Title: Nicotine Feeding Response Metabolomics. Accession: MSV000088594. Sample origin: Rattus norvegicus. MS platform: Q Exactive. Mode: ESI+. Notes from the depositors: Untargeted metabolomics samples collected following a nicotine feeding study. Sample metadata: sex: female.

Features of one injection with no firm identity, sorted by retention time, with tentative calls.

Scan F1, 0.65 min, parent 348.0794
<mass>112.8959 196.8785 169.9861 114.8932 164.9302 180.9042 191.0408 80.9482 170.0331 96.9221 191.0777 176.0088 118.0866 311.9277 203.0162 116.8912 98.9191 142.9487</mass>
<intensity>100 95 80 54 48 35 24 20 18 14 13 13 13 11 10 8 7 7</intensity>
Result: Low-mass fragments fit 118.0866 C5H12NO2+.

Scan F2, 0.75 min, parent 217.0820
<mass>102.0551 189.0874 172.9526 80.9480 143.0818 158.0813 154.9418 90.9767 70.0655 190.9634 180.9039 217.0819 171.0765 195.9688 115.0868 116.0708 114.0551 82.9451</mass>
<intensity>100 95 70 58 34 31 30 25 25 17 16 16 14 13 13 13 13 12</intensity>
<ion>"C4H8NO2+ loss of C4H5NO3" "C7H13N2O4+ loss of CO" "" "" "C6H11N2O2+ loss of C2H2O3" "C7H12NO3+ loss of CHNO2" "" "" "C4H8N+ loss of C4H5NO5" "" "" "C8H13N2O5+ precursor" "C7H11N2O3+ loss of CH2O2" "" "C5H11N2O+ loss of C3H2O4" "C5H10NO2+ loss of C3H3NO3" "C5H8NO2+ loss of C3H5NO3" ""</ion>
Result: C8H13N2O5+; most likely C8H12N2O5 as [M+H]+. No structure assigned. Class: Carboxylic acids and derivatives.
Structure candidates, most likely first: Ethylenediaminetriacetic acid, O=C(O)CNCCN(CC(=O)O)CC(=O)O as [M+H-H2O]+ (0.06); 2-[4-(carboxymethyl)-3-oxopiperazin-1-yl]acetic acid, O=C(O)CN1CCN(CC(=O)O)C(=O)C1 as [M+H]+ (0.04); something else (0.90)

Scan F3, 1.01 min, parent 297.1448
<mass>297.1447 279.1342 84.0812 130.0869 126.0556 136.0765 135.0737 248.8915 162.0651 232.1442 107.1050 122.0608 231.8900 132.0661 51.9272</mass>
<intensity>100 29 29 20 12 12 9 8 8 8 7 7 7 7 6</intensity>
<ion>"C14H21N2O5+ precursor" "C14H19N2O4+ loss of H2O" "C5H10N+" "C6H12NO2+ loss of C8H9NO3" "C6H8NO2+ loss of C8H13NO3" "C8H10NO+ loss of C6H11NO4" "" "" "" "" "" "C7H8NO+ loss of C7H13NO4" "" "C5H10NO3+ loss of C9H11NO2" ""</ion>
Result: C14H21N2O5+; most likely C14H20N2O5 as [M+H]+. No structure assigned.
Structure candidates, most likely first: CC(=O)NC(CCCCNCC(=O)c1ccco1)C(=O)O as [M+H]+ (in silico) (0.08); CC(=O)NC(CCCC[n+]1cc(O)cc(CO)c1)C(=O)O as [M]+ (0.07); something else (0.85)

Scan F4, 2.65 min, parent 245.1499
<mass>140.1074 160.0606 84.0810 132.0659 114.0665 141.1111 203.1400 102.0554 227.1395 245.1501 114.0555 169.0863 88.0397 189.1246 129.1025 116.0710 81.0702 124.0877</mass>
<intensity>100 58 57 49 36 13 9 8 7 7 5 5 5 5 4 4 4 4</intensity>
<ion>"C8H14NO+ loss of C3H7NO3" "C6H10NO4+ loss of C5H11N" "C5H10N+ loss of C6H11NO4" "C5H10NO3+ loss of C6H11NO" "" "" "C9H19N2O3+ loss of C2H2O" "C4H8NO2+ loss of C7H13NO2" "C11H19N2O3+ loss of H2O" "C11H21N2O4+ precursor" "C5H8NO2+ loss of C6H13NO2" "C9H13O3+ loss of C2H8N2O" "C3H6NO2+ loss of C8H15NO2" "C8H17N2O3+ loss of C3H4O" "" "" "" ""</ion>
Result: Tentative composition C11H21N2O4+. This ion alone may not settle the call.

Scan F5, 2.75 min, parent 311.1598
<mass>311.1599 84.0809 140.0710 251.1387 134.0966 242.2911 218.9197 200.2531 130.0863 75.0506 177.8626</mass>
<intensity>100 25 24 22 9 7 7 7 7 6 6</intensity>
<ion>"C15H23N2O5+ precursor" "C5H10N+" "C7H10NO2+ loss of C8H13NO3" "C13H19N2O3+ loss of C2H4O2" "C9H12N+ loss of C6H11NO5" "" "" "" "C6H12NO2+ loss of C9H11NO3" "" ""</ion>
Result: C15H23N2O5+; most likely C15H22N2O5 as [M+H]+. No structure assigned. Class: Carboxylic acids and derivatives. A better scan would help confirm this.

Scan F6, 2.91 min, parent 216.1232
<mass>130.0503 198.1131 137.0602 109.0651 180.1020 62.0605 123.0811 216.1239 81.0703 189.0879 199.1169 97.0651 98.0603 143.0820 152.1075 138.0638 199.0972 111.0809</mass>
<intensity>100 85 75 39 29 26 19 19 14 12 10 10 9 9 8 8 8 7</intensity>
<ion>"C5H8NO3+ loss of C5H10O" "C10H16NO3+ loss of H2O" "C8H9O2+ loss of C2H9NO2" "C7H9O+ loss of C3H9NO3" "C10H14NO2+ loss of 2 H2O" "C2H8NO+ loss of C8H10O3" "C8H11O+ loss of C2H7NO3" "C10H18NO4+ precursor" "C6H9+ loss of C4H9NO4" "" "" "C6H9O+ loss of C4H9NO3" "C5H8NO+ loss of C5H10O3" "" "C9H14NO+ loss of CH2O2 + H2O" "" "C10H15O4+ loss of NH3" "C7H11O+ loss of C3H7NO3"</ion>
Result: C10H18NO4+; most likely C10H17NO4 as [M+H]+. No structure assigned.

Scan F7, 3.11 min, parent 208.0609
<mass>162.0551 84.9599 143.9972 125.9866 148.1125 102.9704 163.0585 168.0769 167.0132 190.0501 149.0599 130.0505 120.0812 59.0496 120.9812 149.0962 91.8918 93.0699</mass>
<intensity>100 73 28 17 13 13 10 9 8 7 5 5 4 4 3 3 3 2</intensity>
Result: C10H10NO4+; most likely C10H9NO4 as [M+H]+. No structure assigned. Some main peaks are unassigned, so the spectrum may be mixed.

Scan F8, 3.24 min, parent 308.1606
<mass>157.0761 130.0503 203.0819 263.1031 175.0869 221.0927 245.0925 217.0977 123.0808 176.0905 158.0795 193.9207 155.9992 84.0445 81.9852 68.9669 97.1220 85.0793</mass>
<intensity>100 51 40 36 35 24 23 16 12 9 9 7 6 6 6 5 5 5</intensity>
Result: Tentative formulas, best first: C15H22N3O4+ 0.79. Top candidate: [M+H]+ of C15H21N3O4. If C15H22N3O4+: fragments: 263.1031 C13H15N2O4+, 245.0925 C13H13N2O3+, 221.0927 C11H13N2O3+, 217.0977 C12H13N2O2+, 203.0819 C11H11N2O2+, 175.0869 C10H11N2O+, 157.0761 C10H9N2+, 130.0503 C5H8NO3+, 123.0808 C8H11O+, 84.0445 C4H6NO+. Mass differences fit C2H7N to 263.1031, C3H9NO2 to 217.0977.
